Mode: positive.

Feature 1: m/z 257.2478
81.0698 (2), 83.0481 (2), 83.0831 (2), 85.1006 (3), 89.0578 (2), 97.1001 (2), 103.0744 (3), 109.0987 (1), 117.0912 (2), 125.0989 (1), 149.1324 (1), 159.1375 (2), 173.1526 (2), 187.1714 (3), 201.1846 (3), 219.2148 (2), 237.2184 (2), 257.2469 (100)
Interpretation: Ion C16H33O2+, likely [M+H]+ of C16H32O2; structure open. Retention time: 412 s.

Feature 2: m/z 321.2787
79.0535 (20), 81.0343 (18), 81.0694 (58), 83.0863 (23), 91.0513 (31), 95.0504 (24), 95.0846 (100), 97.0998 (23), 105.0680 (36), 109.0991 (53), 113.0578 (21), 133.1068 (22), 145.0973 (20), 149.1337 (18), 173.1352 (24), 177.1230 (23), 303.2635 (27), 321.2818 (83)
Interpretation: Small ions: 97.0998 C7H13+, 95.0846 C7H11+, 83.0863 C6H11+, 81.0694 C6H9+, 81.0343 C5H5O+, 79.0535 C6H7+. No formula scored well. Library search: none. Retention time: 397 s.

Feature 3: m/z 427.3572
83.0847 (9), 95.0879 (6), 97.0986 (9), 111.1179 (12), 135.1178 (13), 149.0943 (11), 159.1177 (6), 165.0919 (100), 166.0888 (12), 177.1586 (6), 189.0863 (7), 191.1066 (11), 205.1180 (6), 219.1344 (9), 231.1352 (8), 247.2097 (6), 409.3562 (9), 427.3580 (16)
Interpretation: Composition C29H47O2+; not identified further. This scan alone may not settle the call. Retention time: 403 s.

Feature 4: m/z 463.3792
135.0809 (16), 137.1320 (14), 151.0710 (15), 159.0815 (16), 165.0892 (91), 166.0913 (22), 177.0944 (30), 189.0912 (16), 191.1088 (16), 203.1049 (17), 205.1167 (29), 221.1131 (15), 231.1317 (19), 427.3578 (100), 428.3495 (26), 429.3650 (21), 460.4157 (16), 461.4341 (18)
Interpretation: Tentative composition C29H51O4+. Some main peaks are unassigned, so the spectrum may be mixed. Retention time: 404 s.

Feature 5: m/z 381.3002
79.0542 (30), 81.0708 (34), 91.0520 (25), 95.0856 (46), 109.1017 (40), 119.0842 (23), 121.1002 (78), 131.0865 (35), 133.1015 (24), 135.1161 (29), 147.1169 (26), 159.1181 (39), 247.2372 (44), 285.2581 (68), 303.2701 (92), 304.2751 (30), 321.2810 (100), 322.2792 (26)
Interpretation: Small ions: 147.1169 C11H15+, 135.1161 C10H15+, 133.1015 C10H13+, 121.1002 C9H13+, 109.1017 C8H13+, 95.0856 C7H11+, 79.0542 C6H7+. No formula scored well. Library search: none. Retention time: 397 s.

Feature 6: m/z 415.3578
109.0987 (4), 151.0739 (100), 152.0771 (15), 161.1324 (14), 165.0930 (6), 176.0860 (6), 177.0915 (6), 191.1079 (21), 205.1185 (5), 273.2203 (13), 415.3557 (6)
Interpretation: Tentative composition C28H47O2+. This scan alone may not settle the call. (p = 0.81). Retention time: 431 s.
Structure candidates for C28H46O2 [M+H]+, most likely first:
- dehydro-gamma-tocopherol, Cc1c(O)cc2c(c1C)OC(C)(CCCC(C)CCCC(C)CCCC(C)C)C=C2: 10%
- CC(=CCCC1(C)CCc2cc(O)c(C)c(C)c2O1)CCCC(C)CCCC(C)C: 6%
- CC(C)=CCCC(C)CCCC(C)CCCC1(C)CCc2cc(O)c(C)c(C)c2O1: 6%
- CC(=CCCC(C)CCCC1(C)CCc2c(C)c(O)cc(C)c2O1)CCCC(C)C: 4%
- CC(=CCCC(C)CCCC1(C)CCc2cc(O)c(C)c(C)c2O1)CCCC(C)C: 4%
- not listed: 70%
Assigned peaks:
- 151.0739 C9H11O2+
- 161.1324 C12H17+
- 177.0915 C11H13O2+
- 273.2203 C19H29O+
- 415.3557 C28H47O2+ precursor

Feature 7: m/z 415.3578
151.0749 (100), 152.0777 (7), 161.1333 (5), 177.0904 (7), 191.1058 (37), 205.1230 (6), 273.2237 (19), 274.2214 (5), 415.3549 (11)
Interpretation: Tentative composition C28H47O2+. This scan alone may not settle the call. (p = 0.81). Retention time: 430 s.
Structure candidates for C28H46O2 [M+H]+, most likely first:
- dehydro-gamma-tocopherol, Cc1c(O)cc2c(c1C)OC(C)(CCCC(C)CCCC(C)CCCC(C)C)C=C2: 10%
- CC(=CCCC1(C)CCc2cc(O)c(C)c(C)c2O1)CCCC(C)CCCC(C)C: 6%
- CC(C)=CCCC(C)CCCC(C)CCCC1(C)CCc2cc(O)c(C)c(C)c2O1: 6%
- CC(=CCCC(C)CCCC1(C)CCc2c(C)c(O)cc(C)c2O1)CCCC(C)C: 4%
- CC(=CCCC(C)CCCC1(C)CCc2cc(O)c(C)c(C)c2O1)CCCC(C)C: 4%
- not listed: 70%
Assigned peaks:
- 151.0749 C9H11O2+
- 177.0904 C11H13O2+
- 191.1058 C12H15O2+
- 415.3549 C28H47O2+ precursor

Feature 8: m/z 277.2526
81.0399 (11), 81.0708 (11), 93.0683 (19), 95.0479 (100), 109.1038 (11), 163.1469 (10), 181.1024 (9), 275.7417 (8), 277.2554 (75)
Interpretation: Ranked ion formulas (unconfirmed): C19H33O+ 0.66. Under C19H33O+: peaks explained: 163.1469 C12H19+, 95.0479 C6H7O+. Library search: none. Retention time: 398 s.

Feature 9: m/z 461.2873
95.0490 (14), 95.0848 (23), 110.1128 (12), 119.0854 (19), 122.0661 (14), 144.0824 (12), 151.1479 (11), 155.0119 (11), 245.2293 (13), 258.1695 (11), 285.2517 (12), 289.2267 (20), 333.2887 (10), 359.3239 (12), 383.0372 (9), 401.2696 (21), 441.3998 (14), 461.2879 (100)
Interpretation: Tentative composition C25H42NaO6+. Retention time: 431 s.

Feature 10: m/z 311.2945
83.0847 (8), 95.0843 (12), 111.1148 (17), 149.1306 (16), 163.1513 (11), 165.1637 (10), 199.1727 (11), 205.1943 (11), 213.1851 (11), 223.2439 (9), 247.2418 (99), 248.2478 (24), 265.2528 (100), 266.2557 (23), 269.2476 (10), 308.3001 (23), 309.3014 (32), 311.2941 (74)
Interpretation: Tentatively the lipid FA 18:1 ethyl ester (C20H38O2, [M+H]+). (p = 0.56). Retention time: 416 s.
Assigned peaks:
- 83.0847 C6H11+
- 95.0843 C7H11+
- 165.1637 C12H21+
- 213.1851 C13H25O2+ (C7H14 lost)
- 247.2418 C18H31+ (C2H8O2 lost)
- 265.2528 C18H33O+ (C2H6O lost)
- 269.2476 C17H33O2+ (C3H6 lost)
- 311.2941 C20H39O2+ precursor

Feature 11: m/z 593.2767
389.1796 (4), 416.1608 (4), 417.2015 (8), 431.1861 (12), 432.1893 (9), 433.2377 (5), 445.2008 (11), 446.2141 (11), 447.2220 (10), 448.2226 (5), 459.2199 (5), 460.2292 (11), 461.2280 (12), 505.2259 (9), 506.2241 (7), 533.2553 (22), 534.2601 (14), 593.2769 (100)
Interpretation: Tentative composition C35H37N4O5+. Class: Tetrapyrroles and derivatives. (p = 0.64). Retention time: 405 s.
Assigned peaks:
- 389.1796 C19H25N4O5+
- 417.2015 C27H29O4+
- 432.1893 C25H26N3O4+
- 459.2199 C32H29NO2+•
- 461.2280 C29H33O5+
- 505.2259 C33H31NO4+•
- 533.2553 C33H33N4O3+ (C2H4O2 lost)
- 593.2769 C35H37N4O5+ precursor

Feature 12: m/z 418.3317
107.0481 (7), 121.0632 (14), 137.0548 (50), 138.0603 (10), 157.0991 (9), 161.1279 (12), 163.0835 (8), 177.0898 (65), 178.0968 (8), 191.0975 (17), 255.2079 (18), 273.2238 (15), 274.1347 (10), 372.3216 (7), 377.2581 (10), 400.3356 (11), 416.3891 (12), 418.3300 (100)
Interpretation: Composition C26H44NO3+; not identified further. Retention time: 420 s.

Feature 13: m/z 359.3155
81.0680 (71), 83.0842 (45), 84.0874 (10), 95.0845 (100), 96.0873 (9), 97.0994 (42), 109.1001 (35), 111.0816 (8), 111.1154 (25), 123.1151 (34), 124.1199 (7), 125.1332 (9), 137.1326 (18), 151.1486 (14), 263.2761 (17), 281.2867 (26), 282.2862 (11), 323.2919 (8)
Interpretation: Composition C21H43O4+; not identified further. This scan alone may not settle the call. (p = 0.96). Retention time: 411 s.
Assigned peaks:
- 83.0842 C6H11+
- 95.0845 C7H11+
- 109.1001 C8H13+
- 111.1154 C8H15+
- 123.1151 C9H15+
- 137.1326 C10H17+
- 151.1486 C11H19+
- 323.2919 C21H39O2+ (2 H2O lost)

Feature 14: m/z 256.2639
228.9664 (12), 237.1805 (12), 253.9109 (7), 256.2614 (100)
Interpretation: Tentative composition C16H34NO+. Retention time: 438 s.

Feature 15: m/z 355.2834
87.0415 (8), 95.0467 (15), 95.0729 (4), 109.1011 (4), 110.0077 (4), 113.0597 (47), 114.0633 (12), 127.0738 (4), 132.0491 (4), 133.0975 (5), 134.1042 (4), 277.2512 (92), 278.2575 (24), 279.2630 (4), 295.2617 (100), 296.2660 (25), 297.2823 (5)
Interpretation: Ion C21H39O4+, likely [M+H]+ of C21H38O4; structure open. This scan alone may not settle the call. (p = 0.89). Retention time: 402 s.
Structure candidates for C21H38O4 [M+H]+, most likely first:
- Persenone B, CCCCCCCCCCCCCC=CC(=O)CC(O)COC(C)=O: 31%
- [(2R,3R,4R)-2-methyl-5-oxo-4-tetradecyloxolan-3-yl] acetate, CCCCCCCCCCCCCCC1C(=O)OC(C)C1OC(C)=O: 3%
- 7-(2-hydroxytetradecyl)-2,6-dioxabicyclo[3.3.1]nonan-3-one, CCCCCCCCCCCCC(O)CC1CC2CC(CC(=O)O2)O1: 3%
- not listed: 63%
Assigned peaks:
- 109.1011 C8H13+
- 113.0597 C6H9O2+
- 127.0738 C7H11O2+
- 277.2512 C19H33O+ (C2H6O3 lost)
- 295.2617 C19H35O2+ (C2H4O2 lost)

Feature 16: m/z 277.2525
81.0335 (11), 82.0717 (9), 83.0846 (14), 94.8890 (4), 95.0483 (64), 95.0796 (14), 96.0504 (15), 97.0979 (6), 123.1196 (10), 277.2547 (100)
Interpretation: Ranked ion formulas (unconfirmed): C19H33O+ 0.72. Under C19H33O+: fragments: 95.0483 C6H7O+, 83.0846 C6H11+, 81.0335 C5H5O+. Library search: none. Retention time: 397 s.

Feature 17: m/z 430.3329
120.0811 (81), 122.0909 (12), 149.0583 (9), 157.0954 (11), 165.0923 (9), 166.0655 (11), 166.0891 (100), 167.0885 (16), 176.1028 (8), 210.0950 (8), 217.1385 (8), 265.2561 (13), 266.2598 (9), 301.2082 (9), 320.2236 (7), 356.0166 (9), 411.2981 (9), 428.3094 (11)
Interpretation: Composition C27H44NO3+; not identified further. Some main peaks are unassigned, so the spectrum may be mixed. Retention time: 419 s.

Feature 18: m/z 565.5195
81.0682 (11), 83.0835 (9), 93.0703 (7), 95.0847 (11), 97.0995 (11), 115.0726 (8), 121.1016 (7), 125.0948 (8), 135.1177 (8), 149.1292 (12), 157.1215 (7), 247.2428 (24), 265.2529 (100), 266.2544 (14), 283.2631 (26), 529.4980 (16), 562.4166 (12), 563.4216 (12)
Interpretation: Composition C36H69O4+; not identified further. Class: Fatty Acyls. This scan alone may not settle the call. (p = 0.98). Retention time: 421 s.
Assigned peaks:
- 93.0703 C7H9+
- 95.0847 C7H11+
- 121.1016 C9H13+
- 125.0948 C8H13O+
- 157.1215 C9H17O2+
- 265.2529 C18H33O+
- 283.2631 C18H35O2+
- 529.4980 C36H65O2+ (2 H2O lost)

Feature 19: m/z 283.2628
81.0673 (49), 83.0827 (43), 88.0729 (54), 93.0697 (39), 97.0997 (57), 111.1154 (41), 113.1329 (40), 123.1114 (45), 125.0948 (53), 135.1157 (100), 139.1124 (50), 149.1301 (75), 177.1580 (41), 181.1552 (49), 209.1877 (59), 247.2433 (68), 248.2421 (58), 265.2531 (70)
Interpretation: Composition C18H35O2+; not identified further. Some main peaks are unassigned, so the spectrum may be mixed. Retention time: 423 s.

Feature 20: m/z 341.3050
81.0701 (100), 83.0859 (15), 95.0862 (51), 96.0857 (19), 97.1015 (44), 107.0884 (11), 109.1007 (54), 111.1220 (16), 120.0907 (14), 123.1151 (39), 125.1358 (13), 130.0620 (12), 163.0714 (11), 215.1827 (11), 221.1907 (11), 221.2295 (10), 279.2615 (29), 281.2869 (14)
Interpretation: Ion C21H41O3+, likely [M+H]+ of C21H40O3; structure open. (p = 0.77). Retention time: 397 s.
Assigned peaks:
- 81.0701 C6H9+
- 83.0859 C6H11+
- 95.0862 C7H11+
- 97.1015 C7H13+
- 109.1007 C8H13+
- 123.1151 C9H15+

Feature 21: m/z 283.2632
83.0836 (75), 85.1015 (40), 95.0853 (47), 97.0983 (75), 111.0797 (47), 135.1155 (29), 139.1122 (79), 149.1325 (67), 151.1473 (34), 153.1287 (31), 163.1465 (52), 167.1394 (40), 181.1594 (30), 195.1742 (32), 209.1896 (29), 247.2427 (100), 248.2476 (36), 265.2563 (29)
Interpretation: Composition C18H35O2+; not identified further. Retention time: 422 s.

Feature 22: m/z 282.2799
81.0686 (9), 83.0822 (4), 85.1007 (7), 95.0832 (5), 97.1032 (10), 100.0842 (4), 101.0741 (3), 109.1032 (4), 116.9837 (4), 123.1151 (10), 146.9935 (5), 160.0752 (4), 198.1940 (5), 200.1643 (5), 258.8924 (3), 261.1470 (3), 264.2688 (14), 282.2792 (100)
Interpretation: Tentative composition C18H36NO+. Retention time: 438 s.

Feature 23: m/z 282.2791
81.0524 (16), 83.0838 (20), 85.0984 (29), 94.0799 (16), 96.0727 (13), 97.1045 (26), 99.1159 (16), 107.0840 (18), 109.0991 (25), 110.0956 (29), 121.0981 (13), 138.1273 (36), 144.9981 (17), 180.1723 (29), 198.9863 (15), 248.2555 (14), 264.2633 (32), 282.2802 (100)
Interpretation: Composition C18H36NO+; not identified further. Some main peaks are unassigned, so the spectrum may be mixed. Retention time: 442 s.

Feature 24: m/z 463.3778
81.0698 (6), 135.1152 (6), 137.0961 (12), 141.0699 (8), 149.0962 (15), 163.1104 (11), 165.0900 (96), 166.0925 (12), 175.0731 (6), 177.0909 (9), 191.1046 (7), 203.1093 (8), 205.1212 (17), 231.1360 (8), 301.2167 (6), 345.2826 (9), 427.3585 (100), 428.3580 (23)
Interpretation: Composition C29H51O4+; not identified further. Class: Prenol lipids. (p = 1.00). Retention time: 403 s.
Assigned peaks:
- 81.0698 C6H9+
- 135.1152 C10H15+
- 137.0961 C9H13O+
- 141.0699 C11H9+
- 149.0962 C10H13O+
- 163.1104 C11H15O+
- 165.0900 C10H13O2+
- 177.0909 C11H13O2+
- 191.1046 C12H15O2+
- 205.1212 C13H17O2+
- 231.1360 C15H19O2+

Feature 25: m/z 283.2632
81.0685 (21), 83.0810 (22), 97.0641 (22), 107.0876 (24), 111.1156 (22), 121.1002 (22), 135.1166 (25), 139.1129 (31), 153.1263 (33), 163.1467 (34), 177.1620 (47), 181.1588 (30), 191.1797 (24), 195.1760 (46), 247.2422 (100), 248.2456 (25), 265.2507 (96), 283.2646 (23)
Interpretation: Composition C18H35O2+; not identified further. This scan alone may not settle the call. (p = 0.98). Retention time: 420 s.
Assigned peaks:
- 81.0685 C6H9+
- 97.0641 C6H9O+
- 111.1156 C8H15+
- 121.1002 C9H13+
- 135.1166 C10H15+
- 153.1263 C10H17O+
- 181.1588 C12H21O+
- 247.2422 C18H31+ (2 H2O lost)
- 265.2507 C18H33O+ (H2O lost)
- 283.2646 C18H35O2+ precursor

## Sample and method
Organism or sample type: Homo sapiens
Instrument: maXis
Material: feces
Clinical group: healthy
Method: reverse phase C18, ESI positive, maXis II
Extract: methanol-water (1:1)
Study: twin study
